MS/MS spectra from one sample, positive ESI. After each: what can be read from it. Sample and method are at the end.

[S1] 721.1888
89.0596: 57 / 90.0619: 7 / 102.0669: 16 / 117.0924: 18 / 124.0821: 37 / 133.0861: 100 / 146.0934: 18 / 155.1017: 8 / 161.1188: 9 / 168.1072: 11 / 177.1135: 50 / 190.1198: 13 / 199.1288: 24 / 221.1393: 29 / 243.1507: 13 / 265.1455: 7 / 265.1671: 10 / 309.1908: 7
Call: Small ions: 89.0596 C4H9O2+. Eluted at 4.2 min.

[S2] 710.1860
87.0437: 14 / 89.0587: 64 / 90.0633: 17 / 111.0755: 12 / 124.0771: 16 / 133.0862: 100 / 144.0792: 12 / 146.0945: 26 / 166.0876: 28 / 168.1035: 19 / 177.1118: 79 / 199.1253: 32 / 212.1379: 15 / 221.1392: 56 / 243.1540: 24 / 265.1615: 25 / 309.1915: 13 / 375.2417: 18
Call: Small ions: 166.0876 C9H12NO2+, 89.0587 C4H9O2+, 87.0437 C4H7O2+. Eluted at 4.2 min.

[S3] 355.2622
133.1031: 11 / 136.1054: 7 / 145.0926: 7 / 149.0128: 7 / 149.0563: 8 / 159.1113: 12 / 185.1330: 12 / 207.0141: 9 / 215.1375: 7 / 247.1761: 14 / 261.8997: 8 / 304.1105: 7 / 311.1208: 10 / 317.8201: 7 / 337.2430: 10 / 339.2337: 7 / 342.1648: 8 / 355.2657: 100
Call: Composition C24H35O2+; not identified further. This scan alone may not settle the call. Eluted at 4.0 min.

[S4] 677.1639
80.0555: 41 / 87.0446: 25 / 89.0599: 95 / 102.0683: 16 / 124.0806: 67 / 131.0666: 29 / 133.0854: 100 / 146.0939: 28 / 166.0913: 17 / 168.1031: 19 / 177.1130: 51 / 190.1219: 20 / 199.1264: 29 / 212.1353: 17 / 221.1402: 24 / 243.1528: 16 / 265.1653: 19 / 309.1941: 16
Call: Small ions: 89.0599 C4H9O2+, 87.0446 C4H7O2+. Eluted at 4.1 min.

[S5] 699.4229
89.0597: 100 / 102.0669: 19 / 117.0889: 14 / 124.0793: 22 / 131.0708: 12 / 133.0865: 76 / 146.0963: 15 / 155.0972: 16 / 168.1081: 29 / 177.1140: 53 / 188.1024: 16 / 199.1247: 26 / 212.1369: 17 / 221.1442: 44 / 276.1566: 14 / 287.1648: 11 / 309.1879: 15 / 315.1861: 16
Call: Small ions: 146.0963 C10H12N+, 89.0597 C4H9O2+. Eluted at 4.1 min.

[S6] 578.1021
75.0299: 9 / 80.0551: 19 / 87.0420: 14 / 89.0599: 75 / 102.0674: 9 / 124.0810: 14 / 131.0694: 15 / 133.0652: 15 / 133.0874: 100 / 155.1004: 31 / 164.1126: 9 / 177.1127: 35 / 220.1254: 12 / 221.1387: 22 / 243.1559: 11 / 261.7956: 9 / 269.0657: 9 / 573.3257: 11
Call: Small ions: 89.0599 C4H9O2+. Eluted at 4.0 min.

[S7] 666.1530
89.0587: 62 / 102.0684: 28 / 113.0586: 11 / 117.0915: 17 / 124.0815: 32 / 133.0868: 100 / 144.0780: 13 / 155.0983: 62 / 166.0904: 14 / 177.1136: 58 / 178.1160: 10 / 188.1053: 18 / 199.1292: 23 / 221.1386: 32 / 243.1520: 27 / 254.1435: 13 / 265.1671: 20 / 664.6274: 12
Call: Small ions: 89.0587 C4H9O2+. Eluted at 4.1 min.

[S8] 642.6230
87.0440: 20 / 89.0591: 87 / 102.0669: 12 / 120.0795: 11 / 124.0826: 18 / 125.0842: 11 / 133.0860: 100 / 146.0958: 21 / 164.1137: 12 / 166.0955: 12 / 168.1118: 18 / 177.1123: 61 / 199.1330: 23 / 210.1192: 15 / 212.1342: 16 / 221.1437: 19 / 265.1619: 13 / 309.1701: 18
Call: Small ions: 89.0591 C4H9O2+, 87.0440 C4H7O2+. Eluted at 4.1 min.

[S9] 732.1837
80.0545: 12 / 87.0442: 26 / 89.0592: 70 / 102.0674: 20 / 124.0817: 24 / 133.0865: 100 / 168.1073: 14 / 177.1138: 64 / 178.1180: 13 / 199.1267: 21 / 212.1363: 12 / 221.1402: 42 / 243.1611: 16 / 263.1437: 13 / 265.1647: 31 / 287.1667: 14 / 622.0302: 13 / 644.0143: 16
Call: Small ions: 89.0592 C4H9O2+, 87.0442 C4H7O2+. Eluted at 4.2 min.

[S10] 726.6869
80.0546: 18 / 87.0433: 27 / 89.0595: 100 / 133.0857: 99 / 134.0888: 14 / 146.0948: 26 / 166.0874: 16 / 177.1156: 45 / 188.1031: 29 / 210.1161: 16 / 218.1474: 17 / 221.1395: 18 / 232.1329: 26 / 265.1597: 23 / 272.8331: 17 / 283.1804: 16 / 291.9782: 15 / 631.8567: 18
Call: Small ions: 89.0595 C4H9O2+, 87.0433 C4H7O2+. Eluted at 4.2 min.

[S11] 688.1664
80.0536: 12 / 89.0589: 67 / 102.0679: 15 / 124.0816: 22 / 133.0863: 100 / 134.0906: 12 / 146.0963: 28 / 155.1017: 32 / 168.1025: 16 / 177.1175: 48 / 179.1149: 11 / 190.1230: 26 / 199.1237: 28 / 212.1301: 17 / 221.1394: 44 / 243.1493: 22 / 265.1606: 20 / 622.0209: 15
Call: Small ions: 146.0963 C10H12N+, 89.0589 C4H9O2+. Eluted at 4.1 min.

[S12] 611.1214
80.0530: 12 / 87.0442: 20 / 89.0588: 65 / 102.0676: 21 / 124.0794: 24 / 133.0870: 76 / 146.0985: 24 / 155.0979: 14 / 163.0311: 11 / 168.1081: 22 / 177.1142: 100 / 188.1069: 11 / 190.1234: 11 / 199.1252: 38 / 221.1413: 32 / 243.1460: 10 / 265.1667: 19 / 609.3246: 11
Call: Small ions: 89.0588 C4H9O2+, 87.0442 C4H7O2+. Eluted at 4.1 min.

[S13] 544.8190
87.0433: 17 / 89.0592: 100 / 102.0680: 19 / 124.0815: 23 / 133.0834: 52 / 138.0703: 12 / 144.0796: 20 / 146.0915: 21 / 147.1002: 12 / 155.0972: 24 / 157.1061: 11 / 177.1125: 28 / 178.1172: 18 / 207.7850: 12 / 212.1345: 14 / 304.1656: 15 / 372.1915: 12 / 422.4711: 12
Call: Small ions: 146.0915 C5H12N3O2+, 89.0592 C4H9O2+, 87.0433 C4H7O2+. Eluted at 4.0 min.

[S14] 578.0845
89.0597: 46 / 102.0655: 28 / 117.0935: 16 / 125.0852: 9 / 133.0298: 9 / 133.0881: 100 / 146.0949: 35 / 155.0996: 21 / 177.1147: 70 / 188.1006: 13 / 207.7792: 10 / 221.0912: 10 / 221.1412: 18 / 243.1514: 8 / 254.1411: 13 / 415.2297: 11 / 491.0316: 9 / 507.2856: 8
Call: Small ions: 102.0655 C3H8N3O+, 89.0597 C4H9O2+. Eluted at 4.0 min.

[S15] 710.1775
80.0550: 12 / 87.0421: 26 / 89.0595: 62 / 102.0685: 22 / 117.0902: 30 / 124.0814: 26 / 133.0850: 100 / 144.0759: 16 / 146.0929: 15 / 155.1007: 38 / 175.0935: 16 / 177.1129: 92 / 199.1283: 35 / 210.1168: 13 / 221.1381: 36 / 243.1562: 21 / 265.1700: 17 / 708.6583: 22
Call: Small ions: 144.0759 C5H10N3O2+, 89.0595 C4H9O2+. Eluted at 4.2 min.

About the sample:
Sample origin: Homo sapiens
Acquired on: impact
Preparation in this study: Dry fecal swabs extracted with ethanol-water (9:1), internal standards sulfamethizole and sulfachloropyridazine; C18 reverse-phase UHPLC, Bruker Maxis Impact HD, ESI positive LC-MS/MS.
Extract: ethanol-water (9:1)
Time: day 0
Material: feces
Clinical group: healthy
Method: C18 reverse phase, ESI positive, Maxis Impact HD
Project: Malawi Legume Study
